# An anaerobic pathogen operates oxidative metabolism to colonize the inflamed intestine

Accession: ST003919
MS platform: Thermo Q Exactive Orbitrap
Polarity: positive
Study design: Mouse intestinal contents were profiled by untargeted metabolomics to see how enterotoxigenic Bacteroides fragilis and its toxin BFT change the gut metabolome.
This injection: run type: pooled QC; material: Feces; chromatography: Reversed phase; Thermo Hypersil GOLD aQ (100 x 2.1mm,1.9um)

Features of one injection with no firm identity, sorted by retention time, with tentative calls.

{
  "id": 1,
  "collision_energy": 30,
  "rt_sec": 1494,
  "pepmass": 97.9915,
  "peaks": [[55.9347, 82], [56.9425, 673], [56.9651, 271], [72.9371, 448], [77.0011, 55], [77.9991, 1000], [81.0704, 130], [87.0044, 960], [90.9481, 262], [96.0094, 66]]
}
Likely magnesium adduct ion: MgC2H4NS+. The spectrum may be mixed.

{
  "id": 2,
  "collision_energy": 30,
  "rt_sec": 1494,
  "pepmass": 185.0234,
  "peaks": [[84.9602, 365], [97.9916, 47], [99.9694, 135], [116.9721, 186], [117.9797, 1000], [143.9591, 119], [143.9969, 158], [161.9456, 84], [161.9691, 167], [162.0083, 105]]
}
Reads as inorganic or metal-containing ion. The spectrum may be mixed.

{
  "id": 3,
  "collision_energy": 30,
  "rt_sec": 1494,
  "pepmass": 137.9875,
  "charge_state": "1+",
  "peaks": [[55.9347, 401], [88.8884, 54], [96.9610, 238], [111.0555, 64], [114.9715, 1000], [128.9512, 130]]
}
Reads as inorganic or metal-containing ion.

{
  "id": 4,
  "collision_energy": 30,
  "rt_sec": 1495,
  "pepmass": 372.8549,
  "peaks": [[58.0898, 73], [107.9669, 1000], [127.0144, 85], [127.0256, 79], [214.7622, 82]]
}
Reads as inorganic or metal-containing ion.

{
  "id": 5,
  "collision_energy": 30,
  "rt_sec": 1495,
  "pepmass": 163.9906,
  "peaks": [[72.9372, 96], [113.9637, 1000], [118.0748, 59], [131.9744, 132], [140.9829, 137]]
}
Reads as inorganic or metal-containing ion.

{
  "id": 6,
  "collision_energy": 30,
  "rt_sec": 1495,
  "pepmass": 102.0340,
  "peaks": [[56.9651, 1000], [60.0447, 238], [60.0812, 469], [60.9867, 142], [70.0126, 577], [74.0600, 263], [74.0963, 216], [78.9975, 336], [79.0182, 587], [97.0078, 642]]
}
No confident formula. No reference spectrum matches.

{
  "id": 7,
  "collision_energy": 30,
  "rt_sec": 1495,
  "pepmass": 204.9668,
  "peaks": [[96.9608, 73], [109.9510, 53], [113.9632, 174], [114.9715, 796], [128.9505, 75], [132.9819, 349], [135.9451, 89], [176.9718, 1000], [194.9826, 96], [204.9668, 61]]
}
Reads as inorganic or metal-containing ion.

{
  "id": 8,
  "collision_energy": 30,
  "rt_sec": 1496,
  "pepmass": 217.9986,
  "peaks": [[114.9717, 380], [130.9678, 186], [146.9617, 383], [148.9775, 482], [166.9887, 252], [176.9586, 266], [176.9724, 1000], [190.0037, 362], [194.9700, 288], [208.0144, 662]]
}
Reads as inorganic or metal-containing ion.

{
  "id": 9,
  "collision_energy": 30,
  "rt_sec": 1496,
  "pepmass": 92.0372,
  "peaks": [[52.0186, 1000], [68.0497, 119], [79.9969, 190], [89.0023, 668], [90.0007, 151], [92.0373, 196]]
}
Low-mass fragments fit 52.0186 C3H2N+. No confident formula. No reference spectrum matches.

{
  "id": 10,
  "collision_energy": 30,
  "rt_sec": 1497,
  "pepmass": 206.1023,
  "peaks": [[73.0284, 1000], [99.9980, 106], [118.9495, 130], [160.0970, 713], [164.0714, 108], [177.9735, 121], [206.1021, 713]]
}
Ion C8H16NO5+, likely [M+H]+ of C8H15NO5; structure open. Class: Carboxylic acids and derivatives.
Structure candidates for C8H15NO5 [M+H]+, most likely first: O=COCCN(CCO)CCOC=O (in silico): 0.12; none of these: 0.88
Assigned peaks: m/z 73.0284 C3H5O2+ loss of C5H11NO3; m/z 160.0970 C7H14NO3+ loss of CH2O2; m/z 206.1021 precursor

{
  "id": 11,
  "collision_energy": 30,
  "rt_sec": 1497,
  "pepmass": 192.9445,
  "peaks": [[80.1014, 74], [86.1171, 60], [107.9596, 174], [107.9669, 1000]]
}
Reads as inorganic or metal-containing ion.

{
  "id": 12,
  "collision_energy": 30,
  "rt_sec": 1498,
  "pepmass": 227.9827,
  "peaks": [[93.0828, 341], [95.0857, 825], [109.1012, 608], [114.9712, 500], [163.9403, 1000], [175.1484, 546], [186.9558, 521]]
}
Reads as inorganic or metal-containing ion. This scan alone may not settle the call. The spectrum may be mixed.

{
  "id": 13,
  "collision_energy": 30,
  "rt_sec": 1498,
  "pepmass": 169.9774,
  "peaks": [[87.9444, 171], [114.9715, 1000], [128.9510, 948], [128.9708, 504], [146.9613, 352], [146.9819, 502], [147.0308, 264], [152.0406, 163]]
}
Reads as inorganic or metal-containing ion.

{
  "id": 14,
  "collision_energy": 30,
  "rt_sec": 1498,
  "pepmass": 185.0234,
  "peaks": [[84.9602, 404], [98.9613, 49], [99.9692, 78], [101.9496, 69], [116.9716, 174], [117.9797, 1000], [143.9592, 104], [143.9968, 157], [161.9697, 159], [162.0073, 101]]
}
Reads as inorganic or metal-containing ion. The spectrum may be mixed.

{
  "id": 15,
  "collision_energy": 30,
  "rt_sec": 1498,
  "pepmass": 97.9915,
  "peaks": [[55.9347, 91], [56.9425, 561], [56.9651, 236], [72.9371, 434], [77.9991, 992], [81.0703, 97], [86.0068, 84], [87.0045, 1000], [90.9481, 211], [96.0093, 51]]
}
Likely magnesium adduct ion: MgC2H4NS+. The spectrum may be mixed.

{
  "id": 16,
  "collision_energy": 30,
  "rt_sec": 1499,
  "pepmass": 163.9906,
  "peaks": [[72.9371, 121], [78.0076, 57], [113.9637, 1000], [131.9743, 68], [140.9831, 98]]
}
Reads as inorganic or metal-containing ion.

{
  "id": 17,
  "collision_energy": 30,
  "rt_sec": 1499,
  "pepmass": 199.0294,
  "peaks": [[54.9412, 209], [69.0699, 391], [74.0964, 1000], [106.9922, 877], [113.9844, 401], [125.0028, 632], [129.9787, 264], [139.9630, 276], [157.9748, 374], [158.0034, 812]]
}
No confident formula. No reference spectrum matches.

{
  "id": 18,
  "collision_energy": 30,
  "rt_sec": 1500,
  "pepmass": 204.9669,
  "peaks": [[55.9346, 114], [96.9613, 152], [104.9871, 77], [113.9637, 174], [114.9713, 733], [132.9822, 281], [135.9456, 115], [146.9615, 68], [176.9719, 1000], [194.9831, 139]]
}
Reads as inorganic or metal-containing ion.

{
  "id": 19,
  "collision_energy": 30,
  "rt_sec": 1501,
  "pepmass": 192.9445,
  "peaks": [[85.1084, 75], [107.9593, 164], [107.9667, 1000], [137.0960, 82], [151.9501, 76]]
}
Reads as inorganic or metal-containing ion.

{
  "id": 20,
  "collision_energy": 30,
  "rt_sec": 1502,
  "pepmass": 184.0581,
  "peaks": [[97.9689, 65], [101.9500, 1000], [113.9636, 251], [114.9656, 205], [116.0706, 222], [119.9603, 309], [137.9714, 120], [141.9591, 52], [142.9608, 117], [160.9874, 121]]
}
Reads as inorganic or metal-containing ion. The spectrum may be mixed.

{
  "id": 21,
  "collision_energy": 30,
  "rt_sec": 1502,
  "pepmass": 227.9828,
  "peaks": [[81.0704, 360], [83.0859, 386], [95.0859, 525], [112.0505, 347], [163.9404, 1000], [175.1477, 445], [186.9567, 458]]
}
Reads as inorganic or metal-containing ion. This scan alone may not settle the call. The spectrum may be mixed.

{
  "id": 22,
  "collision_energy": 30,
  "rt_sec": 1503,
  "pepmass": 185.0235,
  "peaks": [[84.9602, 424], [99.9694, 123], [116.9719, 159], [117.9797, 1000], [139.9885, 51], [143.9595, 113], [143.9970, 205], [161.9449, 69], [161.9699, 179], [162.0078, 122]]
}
Reads as inorganic or metal-containing ion. The spectrum may be mixed.

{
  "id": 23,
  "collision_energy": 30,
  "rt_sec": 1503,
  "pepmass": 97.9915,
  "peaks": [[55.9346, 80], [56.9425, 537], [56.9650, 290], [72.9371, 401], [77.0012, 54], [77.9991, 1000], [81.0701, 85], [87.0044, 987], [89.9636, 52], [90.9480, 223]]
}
Likely magnesium adduct ion: MgC2H4NS+. The spectrum may be mixed.

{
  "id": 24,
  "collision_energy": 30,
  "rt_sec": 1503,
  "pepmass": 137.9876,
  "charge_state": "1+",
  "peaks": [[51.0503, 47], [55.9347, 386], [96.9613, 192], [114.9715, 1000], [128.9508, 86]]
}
Reads as inorganic or metal-containing ion.

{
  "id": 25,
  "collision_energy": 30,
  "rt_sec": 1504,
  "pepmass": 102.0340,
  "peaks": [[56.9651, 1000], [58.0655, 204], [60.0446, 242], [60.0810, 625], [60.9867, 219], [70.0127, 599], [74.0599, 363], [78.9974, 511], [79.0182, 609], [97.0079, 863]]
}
No confident formula. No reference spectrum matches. The spectrum may be mixed.

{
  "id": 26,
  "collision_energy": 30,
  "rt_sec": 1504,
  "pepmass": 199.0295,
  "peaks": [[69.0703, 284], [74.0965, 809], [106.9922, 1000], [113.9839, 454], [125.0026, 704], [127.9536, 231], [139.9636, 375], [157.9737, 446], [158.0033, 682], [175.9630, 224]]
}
No confident formula. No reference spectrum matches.

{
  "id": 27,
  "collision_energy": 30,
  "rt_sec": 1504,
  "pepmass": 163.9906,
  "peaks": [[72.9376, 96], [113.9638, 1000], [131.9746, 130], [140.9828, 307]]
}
Reads as inorganic or metal-containing ion.

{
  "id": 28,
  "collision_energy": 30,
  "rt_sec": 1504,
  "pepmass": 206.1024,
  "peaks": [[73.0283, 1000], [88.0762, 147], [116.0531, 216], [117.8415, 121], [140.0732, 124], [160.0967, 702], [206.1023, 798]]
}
Ion C8H16NO5+, likely [M+H]+ of C8H15NO5; structure open. Class: Carboxylic acids and derivatives.
Structure candidates for C8H15NO5 [M+H]+, most likely first: O=COCCN(CCO)CCOC=O (in silico): 0.12; none of these: 0.88
Assigned peaks: m/z 73.0283 C3H5O2+ loss of C5H11NO3; m/z 88.0762 C4H10NO+ loss of C4H6O4; m/z 160.0967 C7H14NO3+ loss of CH2O2; m/z 206.1023 precursor

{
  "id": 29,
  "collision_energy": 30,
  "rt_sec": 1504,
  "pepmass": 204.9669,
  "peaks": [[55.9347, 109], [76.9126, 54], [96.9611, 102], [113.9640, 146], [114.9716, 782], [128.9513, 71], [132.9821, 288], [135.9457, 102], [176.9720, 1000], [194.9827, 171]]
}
Reads as inorganic or metal-containing ion.

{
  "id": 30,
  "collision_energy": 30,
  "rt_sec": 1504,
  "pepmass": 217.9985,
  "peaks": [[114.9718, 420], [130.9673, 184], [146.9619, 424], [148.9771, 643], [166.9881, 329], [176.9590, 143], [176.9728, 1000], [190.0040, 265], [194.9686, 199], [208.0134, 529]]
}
Reads as inorganic or metal-containing ion.

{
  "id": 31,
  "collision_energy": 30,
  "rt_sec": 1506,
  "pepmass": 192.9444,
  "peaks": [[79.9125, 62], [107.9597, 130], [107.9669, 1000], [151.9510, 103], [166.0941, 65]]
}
Reads as inorganic or metal-containing ion.

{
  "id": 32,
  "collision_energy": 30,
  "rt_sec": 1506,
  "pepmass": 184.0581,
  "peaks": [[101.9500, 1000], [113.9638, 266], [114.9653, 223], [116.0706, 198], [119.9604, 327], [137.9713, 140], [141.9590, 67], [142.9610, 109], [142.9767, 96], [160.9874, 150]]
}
Reads as inorganic or metal-containing ion. The spectrum may be mixed.

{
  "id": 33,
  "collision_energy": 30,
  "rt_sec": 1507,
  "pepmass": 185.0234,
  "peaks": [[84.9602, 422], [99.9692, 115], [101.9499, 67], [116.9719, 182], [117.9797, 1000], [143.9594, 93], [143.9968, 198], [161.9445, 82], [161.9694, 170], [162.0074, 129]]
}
Reads as inorganic or metal-containing ion. The spectrum may be mixed.

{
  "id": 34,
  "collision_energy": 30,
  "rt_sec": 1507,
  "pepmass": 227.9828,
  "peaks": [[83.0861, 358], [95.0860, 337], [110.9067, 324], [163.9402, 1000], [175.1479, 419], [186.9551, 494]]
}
Reads as inorganic or metal-containing ion. This scan alone may not settle the call. The spectrum may be mixed.
